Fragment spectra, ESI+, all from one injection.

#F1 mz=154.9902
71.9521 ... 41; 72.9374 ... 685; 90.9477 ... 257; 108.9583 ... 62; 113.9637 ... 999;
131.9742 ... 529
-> Reads as inorganic or metal-containing ion. (p = 0.80). RT = 4.2 min

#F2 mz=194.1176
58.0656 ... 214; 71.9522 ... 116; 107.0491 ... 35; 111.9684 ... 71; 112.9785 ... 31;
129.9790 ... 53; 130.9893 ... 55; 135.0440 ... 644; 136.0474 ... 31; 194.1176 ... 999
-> Ion C11H16NO2+, likely [M]+ of C11H16NO2; structure open. (p = 0.81). RT = 4.2 min.
Possible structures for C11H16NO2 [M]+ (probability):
  (4-carboxyphenyl)methyl-trimethylazanium, C[N+](C)(C)Cc1ccc(C(=O)O)cc1 0.48
  (3-carboxyphenyl)methyl-trimethylazanium, C[N+](C)(C)Cc1cccc(C(=O)O)c1 0.03
  not listed 0.49
Assigned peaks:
  58.0656 C3H8N+
  107.0491 C7H7O+ (C4H9NO lost)
  135.0440 C8H7O2+ (C3H9N lost)
  194.1176 C11H16NO2+ (precursor)

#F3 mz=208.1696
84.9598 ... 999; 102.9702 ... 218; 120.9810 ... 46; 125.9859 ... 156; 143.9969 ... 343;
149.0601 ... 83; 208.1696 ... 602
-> Best ion formula, uncertain: C13H22NO+. This ion alone may not settle the call. Some main peaks are unassigned, so the spectrum may be mixed. RT = 4.2 min

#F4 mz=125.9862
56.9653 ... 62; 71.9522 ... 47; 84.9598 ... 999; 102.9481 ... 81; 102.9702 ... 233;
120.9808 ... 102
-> Reads as inorganic or metal-containing ion. (p = 0.80). RT = 4.2 min

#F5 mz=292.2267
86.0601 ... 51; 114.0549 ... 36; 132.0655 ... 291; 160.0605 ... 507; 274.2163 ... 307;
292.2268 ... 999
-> Best ion formula, uncertain: C18H30NO2+. RT = 4.2 min

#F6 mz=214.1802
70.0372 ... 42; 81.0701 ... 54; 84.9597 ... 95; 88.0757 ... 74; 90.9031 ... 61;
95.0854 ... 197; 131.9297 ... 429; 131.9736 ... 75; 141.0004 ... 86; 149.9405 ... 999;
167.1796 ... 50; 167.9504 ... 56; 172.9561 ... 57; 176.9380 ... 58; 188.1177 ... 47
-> Best ion formula, uncertain: C12H24NO2+. The call may need more than this one scan. Some main peaks are unassigned, so the spectrum may be mixed. RT = 4.2 min

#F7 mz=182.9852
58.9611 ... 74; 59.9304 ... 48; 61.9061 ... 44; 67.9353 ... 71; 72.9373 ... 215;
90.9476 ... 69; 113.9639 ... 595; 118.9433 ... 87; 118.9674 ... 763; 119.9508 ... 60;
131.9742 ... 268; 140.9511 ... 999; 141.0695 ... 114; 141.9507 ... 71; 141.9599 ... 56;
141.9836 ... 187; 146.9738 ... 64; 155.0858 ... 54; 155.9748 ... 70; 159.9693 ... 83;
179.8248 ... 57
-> Reads as inorganic or metal-containing ion. (p = 0.80). RT = 4.2 min

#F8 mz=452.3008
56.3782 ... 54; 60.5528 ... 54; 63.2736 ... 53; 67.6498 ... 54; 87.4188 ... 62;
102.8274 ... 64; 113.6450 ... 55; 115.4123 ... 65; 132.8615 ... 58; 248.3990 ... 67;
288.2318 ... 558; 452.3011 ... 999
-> Best ion formula, uncertain: C25H42NO6+. A better scan would help confirm this. (p = 0.82). RT = 4.2 min.
Assigned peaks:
  288.2318 C19H30NO+
  452.3011 C25H42NO6+ (precursor)

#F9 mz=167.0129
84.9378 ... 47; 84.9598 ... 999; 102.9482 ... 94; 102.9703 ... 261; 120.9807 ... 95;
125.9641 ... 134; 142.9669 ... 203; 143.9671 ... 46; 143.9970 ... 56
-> Reads as inorganic or metal-containing ion. (p = 0.80). RT = 4.3 min

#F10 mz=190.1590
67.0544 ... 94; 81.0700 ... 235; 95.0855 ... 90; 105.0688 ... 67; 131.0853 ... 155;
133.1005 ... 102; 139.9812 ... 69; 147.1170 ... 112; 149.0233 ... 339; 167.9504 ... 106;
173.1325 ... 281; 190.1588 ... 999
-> The ion is C13H20N+. (p = 0.99). RT = 4.3 min.
Assigned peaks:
  67.0544 C5H7+
  81.0700 C6H9+
  95.0855 C7H11+ (C6H9N lost)
  131.0853 C10H11+ (C3H9N lost)
  133.1005 C10H13+ (C3H7N lost)
  147.1170 C11H15+ (C2H5N lost)
  173.1325 C13H17+ (NH3 lost)
  190.1588 C13H20N+ (precursor)

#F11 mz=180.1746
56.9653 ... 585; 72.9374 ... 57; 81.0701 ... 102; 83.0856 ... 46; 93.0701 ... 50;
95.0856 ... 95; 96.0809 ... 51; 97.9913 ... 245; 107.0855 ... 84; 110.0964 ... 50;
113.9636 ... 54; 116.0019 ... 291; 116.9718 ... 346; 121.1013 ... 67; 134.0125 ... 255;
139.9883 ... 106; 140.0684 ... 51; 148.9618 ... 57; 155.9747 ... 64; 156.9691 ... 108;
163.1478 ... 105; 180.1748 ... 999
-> The ion is C12H22N+. A better scan would help confirm this. Some main peaks are unassigned, so the spectrum may be mixed. RT = 4.3 min

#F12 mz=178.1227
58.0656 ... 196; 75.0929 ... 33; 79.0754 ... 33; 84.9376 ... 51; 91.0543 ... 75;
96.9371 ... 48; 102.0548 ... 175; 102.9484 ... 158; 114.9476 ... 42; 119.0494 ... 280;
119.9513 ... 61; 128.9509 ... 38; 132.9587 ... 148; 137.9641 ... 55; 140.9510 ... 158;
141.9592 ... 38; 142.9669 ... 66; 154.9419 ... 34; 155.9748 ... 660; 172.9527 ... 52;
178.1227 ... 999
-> The ion is C11H16NO+. A better scan would help confirm this. RT = 4.3 min

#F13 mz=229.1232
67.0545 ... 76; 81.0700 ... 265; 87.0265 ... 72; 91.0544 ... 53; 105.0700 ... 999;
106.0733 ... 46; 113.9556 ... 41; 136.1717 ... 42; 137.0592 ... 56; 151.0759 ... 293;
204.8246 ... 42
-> Losses from the precursor: C6H6 to 151.0759. By mass alone: 151.0759 C9H11O2+, 105.0700 C8H9+, 91.0544 C7H7+, 81.0700 C6H9+, 67.0545 C5H7+. No confident formula. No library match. RT = 4.3 min

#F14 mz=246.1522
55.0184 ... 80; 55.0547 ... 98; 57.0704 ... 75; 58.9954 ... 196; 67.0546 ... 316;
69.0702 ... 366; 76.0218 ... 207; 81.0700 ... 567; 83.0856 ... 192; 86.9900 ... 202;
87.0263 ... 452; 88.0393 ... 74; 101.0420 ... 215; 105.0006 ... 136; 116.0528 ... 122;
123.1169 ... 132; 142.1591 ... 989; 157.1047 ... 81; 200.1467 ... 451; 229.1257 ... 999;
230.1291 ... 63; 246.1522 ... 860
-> Likely 2-octyl-1,3-thiazolidine-4-carboxylic acid, CCCCCCCCC1NC(C(=O)O)CS1 (C12H23NO2S, [M+H]+). Class: Carboxylic acids and derivatives. (p = 0.70). RT = 4.4 min.
Possible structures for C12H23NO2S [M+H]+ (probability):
  2-octyl-1,3-thiazolidine-4-carboxylic acid, CCCCCCCCC1NC(C(=O)O)CS1 0.70
  not listed 0.30
Assigned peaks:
  55.0184 C3H3O+
  55.0547 C4H7+
  57.0704 C4H9+
  58.9954 C2H3S+
  67.0546 C5H7+
  69.0702 C5H9+
  76.0218 C2H6NS+
  81.0700 C6H9+
  83.0856 C6H11+
  86.9900 C3H3OS+
  87.0263 C4H7S+
  88.0393 C3H6NO2+
  101.0420 C5H9S+
  105.0006 C3H5O2S+
  116.0528 C5H10NS+
  123.1169 C9H15+
  142.1591 C9H20N+
  157.1047 C9H17S+ (C3H7NO2 lost)
  200.1467 C11H22NS+ (CH2O2 lost)
  229.1257 C12H21O2S+ (NH3 lost)
  246.1522 C12H24NO2S+ (precursor)

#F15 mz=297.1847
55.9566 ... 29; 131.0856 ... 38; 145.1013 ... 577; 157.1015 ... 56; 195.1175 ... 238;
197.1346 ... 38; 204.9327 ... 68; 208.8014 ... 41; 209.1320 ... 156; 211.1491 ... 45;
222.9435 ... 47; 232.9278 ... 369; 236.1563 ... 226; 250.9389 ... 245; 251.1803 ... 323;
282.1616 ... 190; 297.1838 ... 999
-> Best ion formula, uncertain: C20H25O2+. (p = 0.76). RT = 4.4 min.
Possible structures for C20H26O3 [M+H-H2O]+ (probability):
  Aquilarabietic acid H, C=C(C)c1ccc2c(c1)C(O)CC1C(C)(C(=O)O)CCCC21C 0.06
  CC1=C(C(=O)O)CCC2(C)c3ccc(C(C)(C)O)cc3CCC12 0.04
  not listed 0.90
Assigned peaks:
  131.0856 C10H11+
  145.1013 C11H13+
  157.1015 C12H13+
  195.1175 C15H15+
  209.1320 C16H17+ (C4H8O2 lost)
  236.1563 C18H20+•
  251.1803 C19H23+ (CH2O2 lost)
  282.1616 C19H22O2+•
  297.1838 C20H25O2+ (precursor)

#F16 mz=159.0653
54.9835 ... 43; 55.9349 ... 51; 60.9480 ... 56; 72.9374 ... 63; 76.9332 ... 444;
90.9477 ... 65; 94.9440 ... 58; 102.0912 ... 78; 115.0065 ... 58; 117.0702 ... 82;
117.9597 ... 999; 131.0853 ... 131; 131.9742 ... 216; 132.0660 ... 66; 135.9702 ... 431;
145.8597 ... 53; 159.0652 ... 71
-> Best ion formula, uncertain: C7H11O4+. A better scan would help confirm this. Some main peaks are unassigned, so the spectrum may be mixed. RT = 4.4 min

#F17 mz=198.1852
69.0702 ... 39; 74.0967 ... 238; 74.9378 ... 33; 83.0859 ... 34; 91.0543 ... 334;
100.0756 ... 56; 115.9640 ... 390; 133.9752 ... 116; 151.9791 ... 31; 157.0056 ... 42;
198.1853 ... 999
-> Best ion formula, uncertain: C12H24NO+. (p = 0.90). RT = 4.6 min.
Assigned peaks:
  69.0702 C5H9+
  74.0967 C4H12N+
  83.0859 C6H11+
  91.0543 C7H7+
  100.0756 C5H10NO+ (C7H14 lost)
  198.1853 C12H24NO+ (precursor)

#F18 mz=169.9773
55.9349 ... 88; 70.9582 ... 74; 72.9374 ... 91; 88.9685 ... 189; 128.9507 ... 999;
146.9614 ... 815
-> Reads as inorganic or metal-containing ion. (p = 0.80). RT = 4.6 min

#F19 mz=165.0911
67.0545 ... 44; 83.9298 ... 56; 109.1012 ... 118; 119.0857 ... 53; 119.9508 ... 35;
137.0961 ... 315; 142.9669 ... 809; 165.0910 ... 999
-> Ion C10H13O2+, likely [M+H]+ of C10H12O2; structure open. RT = 4.6 min

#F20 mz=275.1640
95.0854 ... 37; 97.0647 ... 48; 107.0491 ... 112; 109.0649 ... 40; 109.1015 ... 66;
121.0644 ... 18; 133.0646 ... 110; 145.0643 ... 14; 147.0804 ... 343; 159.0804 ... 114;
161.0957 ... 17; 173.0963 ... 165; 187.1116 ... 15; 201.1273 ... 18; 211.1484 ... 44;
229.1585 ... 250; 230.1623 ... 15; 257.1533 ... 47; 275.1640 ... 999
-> [M+H]+ of C17H22O3; best candidate, uncertain: Podocarpic acid, CC1(C(=O)O)CCCC2(C)c3cc(O)ccc3CCC12. Class: Prenol lipids. (p = 0.64). RT = 4.6 min.
Possible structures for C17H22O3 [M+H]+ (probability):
  Podocarpic acid, CC1(C(=O)O)CCCC2(C)c3cc(O)ccc3CCC12 0.64
  13-Hydroxy-8,11,13-podocarpatrien-18-oic acid, CC1(C(=O)O)CCCC2(C)c3ccc(O)cc3CCC12 0.09
  CC12CCC(=O)C=C1CCC1C2=CCCC1(C)C(=O)O 0.07
  not listed 0.20
Assigned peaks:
  95.0854 C7H11+
  97.0647 C6H9O+
  107.0491 C7H7O+
  109.0649 C7H9O+
  109.1015 C8H13+
  121.0644 C8H9O+
  133.0646 C9H9O+
  145.0643 C10H9O+
  147.0804 C10H11O+
  159.0804 C11H11O+
  161.0957 C11H13O+
  173.0963 C12H13O+
  187.1116 C13H15O+ (C4H8O2 lost)
  201.1273 C14H17O+ (C3H6O2 lost)
  211.1484 C16H19+ (CH2O2 + H2O lost)
  229.1585 C16H21O+ (CH2O2 lost)
  257.1533 C17H21O2+ (H2O lost)
  275.1640 C17H23O3+ (precursor)

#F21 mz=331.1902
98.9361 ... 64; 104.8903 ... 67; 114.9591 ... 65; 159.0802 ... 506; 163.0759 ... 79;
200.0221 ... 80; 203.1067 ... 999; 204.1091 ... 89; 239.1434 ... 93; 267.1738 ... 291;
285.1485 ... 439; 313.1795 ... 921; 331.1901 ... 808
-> Likely 15-Hydroxy-7-oxodehydroabietic acid, CC(C)(O)c1ccc2c(c1)C(=O)CC1C(C)(C(=O)O)CCCC21C or a close isomer (C20H26O4, [M+H]+). Class: Prenol lipids. (p = 0.73). RT = 4.6 min.
Possible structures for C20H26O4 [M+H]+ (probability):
  15-Hydroxy-7-oxodehydroabietic acid, CC(C)(O)c1ccc2c(c1)C(=O)CC1C(C)(C(=O)O)CCCC21C 0.45
  CC(CO)c1ccc2c(c1)C(=O)CC1C(C)(C(=O)O)CCCC21C (in silico) 0.03
  not listed 0.52
Assigned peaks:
  159.0802 C11H11O+
  163.0759 C10H11O2+
  203.1067 C13H15O2+
  239.1434 C17H19O+ (C3H8O3 lost)
  267.1738 C19H23O+ (CH2O2 + H2O lost)
  285.1485 C18H21O3+ (C2H6O lost)
  313.1795 C20H25O3+ (H2O lost)
  331.1901 C20H27O4+ (precursor)

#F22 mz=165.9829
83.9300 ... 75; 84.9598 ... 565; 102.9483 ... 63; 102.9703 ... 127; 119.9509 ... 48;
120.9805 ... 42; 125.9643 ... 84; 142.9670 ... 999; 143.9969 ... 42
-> Reads as inorganic or metal-containing ion. (p = 0.80). RT = 4.6 min

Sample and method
Organism: Rattus norvegicus
Acquired on: Q Exactive
Study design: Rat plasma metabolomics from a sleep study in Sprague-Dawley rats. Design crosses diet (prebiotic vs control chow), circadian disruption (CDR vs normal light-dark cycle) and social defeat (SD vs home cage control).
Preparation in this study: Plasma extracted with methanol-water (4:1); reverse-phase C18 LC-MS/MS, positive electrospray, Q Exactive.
Strain: Sprague-Dawley
Latitude and longitude as deposited: 40.10 N, 102.50 W
Method: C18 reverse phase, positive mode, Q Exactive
Treatment: prebiotic diet
Light cycle: circadian disruption
Time: day 60
Material: blood plasma
Extract: methanol-water (4:1)
Project: ONR Primary - Rat - plasma
